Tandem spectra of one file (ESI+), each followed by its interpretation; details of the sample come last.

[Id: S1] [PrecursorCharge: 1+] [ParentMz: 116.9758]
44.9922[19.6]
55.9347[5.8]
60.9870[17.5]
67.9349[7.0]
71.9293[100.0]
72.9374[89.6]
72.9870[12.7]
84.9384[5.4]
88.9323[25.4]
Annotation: Reads as inorganic or metal-containing ion.

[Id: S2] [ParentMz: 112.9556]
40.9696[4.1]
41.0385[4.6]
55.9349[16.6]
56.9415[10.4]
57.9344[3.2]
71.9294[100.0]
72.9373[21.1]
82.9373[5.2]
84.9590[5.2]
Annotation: Reads as inorganic or metal-containing ion.

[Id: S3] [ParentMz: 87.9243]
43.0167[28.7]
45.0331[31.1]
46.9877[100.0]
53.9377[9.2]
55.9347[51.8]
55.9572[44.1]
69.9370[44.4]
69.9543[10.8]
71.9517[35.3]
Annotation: Reads as inorganic or metal-containing ion. This scan alone may not settle the call.

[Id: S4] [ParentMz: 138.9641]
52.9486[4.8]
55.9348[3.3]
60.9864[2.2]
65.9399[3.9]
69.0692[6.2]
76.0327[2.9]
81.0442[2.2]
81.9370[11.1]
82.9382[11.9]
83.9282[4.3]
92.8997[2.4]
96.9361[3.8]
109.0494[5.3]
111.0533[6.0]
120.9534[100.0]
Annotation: Reads as inorganic or metal-containing ion.

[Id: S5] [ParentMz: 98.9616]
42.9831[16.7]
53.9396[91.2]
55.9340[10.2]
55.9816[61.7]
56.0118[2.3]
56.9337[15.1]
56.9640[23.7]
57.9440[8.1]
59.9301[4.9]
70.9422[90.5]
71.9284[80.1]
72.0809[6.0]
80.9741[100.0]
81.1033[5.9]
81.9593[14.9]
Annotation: Reads as inorganic or metal-containing ion.

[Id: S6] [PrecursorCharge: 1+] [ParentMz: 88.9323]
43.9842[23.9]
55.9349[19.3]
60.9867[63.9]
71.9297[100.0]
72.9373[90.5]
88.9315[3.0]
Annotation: Reads as inorganic or metal-containing ion.

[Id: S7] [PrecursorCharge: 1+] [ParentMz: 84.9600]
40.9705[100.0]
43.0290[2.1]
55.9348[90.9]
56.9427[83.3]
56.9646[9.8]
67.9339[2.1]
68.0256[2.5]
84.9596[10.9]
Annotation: Reads as inorganic or metal-containing ion.

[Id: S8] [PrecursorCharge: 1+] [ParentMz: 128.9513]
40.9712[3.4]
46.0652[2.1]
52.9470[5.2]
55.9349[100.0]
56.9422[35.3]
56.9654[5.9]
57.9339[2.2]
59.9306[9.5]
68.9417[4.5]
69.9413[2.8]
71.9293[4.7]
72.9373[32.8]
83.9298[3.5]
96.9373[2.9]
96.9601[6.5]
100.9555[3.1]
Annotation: Reads as inorganic or metal-containing ion.

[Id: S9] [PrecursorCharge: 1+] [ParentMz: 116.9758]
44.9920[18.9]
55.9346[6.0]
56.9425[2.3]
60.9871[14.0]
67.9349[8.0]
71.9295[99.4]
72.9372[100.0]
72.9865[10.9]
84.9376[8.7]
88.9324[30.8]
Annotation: Reads as inorganic or metal-containing ion.

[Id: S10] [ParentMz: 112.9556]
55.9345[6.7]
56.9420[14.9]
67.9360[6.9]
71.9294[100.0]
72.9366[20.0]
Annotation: Reads as inorganic or metal-containing ion.

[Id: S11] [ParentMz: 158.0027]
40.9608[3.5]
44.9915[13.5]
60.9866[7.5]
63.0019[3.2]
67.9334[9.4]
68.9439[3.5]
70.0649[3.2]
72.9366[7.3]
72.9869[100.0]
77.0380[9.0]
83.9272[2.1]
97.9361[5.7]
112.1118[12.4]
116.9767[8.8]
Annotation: Reads as inorganic or metal-containing ion.

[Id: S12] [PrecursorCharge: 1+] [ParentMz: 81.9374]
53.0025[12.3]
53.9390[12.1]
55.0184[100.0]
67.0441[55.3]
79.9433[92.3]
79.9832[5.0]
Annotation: Reads as inorganic or metal-containing ion. This scan alone may not settle the call.

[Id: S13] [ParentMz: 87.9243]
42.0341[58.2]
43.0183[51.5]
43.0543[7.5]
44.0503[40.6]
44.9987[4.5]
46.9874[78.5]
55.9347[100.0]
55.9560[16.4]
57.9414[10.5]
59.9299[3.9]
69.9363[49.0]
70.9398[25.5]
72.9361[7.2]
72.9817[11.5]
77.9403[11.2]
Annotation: Reads as inorganic or metal-containing ion.

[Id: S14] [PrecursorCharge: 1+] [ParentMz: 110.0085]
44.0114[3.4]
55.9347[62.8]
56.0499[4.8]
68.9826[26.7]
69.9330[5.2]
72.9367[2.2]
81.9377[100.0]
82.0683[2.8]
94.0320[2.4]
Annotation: Reads as inorganic or metal-containing ion.

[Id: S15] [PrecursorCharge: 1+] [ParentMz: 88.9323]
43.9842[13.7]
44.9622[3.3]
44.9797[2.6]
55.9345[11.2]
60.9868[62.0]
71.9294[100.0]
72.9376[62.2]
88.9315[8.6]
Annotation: Reads as inorganic or metal-containing ion.

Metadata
Organism: Homo sapiens
Instrument: 6545 Q-TOF LC/MS
Dose: 40 uL injection
Project: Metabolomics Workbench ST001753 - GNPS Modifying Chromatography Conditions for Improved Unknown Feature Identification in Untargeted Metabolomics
Keywords: GNPS
